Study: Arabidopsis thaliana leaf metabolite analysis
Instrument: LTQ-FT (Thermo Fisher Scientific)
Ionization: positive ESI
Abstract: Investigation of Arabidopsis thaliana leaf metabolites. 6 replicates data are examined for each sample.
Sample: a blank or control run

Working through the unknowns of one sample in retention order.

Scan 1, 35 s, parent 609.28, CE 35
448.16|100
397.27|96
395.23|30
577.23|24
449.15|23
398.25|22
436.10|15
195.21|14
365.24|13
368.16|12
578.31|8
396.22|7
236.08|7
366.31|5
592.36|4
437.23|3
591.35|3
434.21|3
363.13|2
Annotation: Tentatively Reserpine, COC(=O)C1C2CC3c4[nH]c5cc(OC)ccc5c4CCN3CC2CC(OC(=O)c2cc(OC)c(OC)c(OC)c2)C1OC (C33H40N2O9, [M+H]+). This spectrum alone may not be enough to confirm it.
Possible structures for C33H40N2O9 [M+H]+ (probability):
  Reserpine, COC(=O)C1C2CC3c4[nH]c5cc(OC)ccc5c4CCN3CC2CC(OC(=O)c2cc(OC)c(OC)c(OC)c2)C1OC: 54%
  Methoserpidine, COC(=O)C1C2CC3c4[nH]c5ccc(OC)cc5c4CCN3CC2CC(OC(=O)c2cc(OC)c(OC)c(OC)c2)C1OC: 7%
  not listed: 39%

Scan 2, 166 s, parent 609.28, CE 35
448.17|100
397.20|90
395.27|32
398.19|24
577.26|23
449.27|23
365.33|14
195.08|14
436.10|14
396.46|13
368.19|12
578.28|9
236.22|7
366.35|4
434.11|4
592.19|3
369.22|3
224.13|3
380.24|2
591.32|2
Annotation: Tentatively Reserpine, COC(=O)C1C2CC3c4[nH]c5cc(OC)ccc5c4CCN3CC2CC(OC(=O)c2cc(OC)c(OC)c(OC)c2)C1OC (C33H40N2O9, [M+H]+). This spectrum alone may not be enough to confirm it.
Possible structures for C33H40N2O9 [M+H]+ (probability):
  Reserpine, COC(=O)C1C2CC3c4[nH]c5cc(OC)ccc5c4CCN3CC2CC(OC(=O)c2cc(OC)c(OC)c(OC)c2)C1OC: 54%
  Methoserpidine, COC(=O)C1C2CC3c4[nH]c5ccc(OC)cc5c4CCN3CC2CC(OC(=O)c2cc(OC)c(OC)c(OC)c2)C1OC: 7%
  not listed: 39%

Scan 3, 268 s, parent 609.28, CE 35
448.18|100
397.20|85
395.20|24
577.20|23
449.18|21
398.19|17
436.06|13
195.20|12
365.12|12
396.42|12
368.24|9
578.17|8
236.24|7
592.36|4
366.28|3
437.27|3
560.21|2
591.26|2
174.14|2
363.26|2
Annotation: Tentative composition C33H41N2O9+. This spectrum alone may not be enough to confirm it.
Possible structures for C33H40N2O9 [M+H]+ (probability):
  Reserpine, COC(=O)C1C2CC3c4[nH]c5cc(OC)ccc5c4CCN3CC2CC(OC(=O)c2cc(OC)c(OC)c(OC)c2)C1OC: 43%
  Methoserpidine, COC(=O)C1C2CC3c4[nH]c5ccc(OC)cc5c4CCN3CC2CC(OC(=O)c2cc(OC)c(OC)c(OC)c2)C1OC: 5%
  not listed: 52%

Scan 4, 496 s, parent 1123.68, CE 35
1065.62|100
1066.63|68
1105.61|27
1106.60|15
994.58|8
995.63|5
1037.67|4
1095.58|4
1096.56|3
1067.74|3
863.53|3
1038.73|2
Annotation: Tentative composition C60H92N8NaO11+. This spectrum alone may not be enough to confirm it.
Possible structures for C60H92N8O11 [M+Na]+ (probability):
  Aureobasidin A, CCC(C)C1NC(=O)C2CCCN2C(=O)C(Cc2ccccc2)N(C)C(=O)C(Cc2ccccc2)NC(=O)C(C(C)C)N(C)C(=O)C(C(C)CC)OC(=O)C(C(C)(C)O)N(C)C(=O)C(CC(C)C)NC(=O)C(C(C)C)N(C)C1=O: 30%
  not listed: 70%

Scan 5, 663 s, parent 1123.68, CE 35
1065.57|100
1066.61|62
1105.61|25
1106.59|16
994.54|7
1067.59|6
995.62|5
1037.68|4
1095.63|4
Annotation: Tentative composition C60H92N8NaO11+. This spectrum alone may not be enough to confirm it.

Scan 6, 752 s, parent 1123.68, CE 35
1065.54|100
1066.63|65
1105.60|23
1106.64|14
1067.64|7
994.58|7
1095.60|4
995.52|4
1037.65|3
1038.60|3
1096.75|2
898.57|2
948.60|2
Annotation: Tentative composition C60H92N8NaO11+. This spectrum alone may not be enough to confirm it.

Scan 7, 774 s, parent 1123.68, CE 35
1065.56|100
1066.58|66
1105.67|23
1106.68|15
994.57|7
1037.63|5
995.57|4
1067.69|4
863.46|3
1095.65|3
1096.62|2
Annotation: Tentative composition C60H92N8NaO11+. This spectrum alone may not be enough to confirm it.

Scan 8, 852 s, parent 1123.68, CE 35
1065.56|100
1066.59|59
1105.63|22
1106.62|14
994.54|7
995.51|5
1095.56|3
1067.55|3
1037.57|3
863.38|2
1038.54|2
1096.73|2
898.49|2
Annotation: Tentative composition C60H92N8NaO11+. This spectrum alone may not be enough to confirm it.

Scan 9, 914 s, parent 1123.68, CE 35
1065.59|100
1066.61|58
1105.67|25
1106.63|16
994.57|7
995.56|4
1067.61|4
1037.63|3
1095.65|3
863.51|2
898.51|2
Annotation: Tentative composition C60H92N8NaO11+. This spectrum alone may not be enough to confirm it.

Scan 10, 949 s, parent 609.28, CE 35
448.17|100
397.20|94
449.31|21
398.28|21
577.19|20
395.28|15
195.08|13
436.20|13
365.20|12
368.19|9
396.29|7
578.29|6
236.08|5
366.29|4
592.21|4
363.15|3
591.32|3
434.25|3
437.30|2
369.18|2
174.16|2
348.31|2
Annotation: Tentatively Reserpine, COC(=O)C1C2CC3c4[nH]c5cc(OC)ccc5c4CCN3CC2CC(OC(=O)c2cc(OC)c(OC)c(OC)c2)C1OC (C33H40N2O9, [M+H]+). This spectrum alone may not be enough to confirm it.
Possible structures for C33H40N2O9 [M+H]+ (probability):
  Reserpine, COC(=O)C1C2CC3c4[nH]c5cc(OC)ccc5c4CCN3CC2CC(OC(=O)c2cc(OC)c(OC)c(OC)c2)C1OC: 55%
  Methoserpidine, COC(=O)C1C2CC3c4[nH]c5ccc(OC)cc5c4CCN3CC2CC(OC(=O)c2cc(OC)c(OC)c(OC)c2)C1OC: 7%
  not listed: 38%
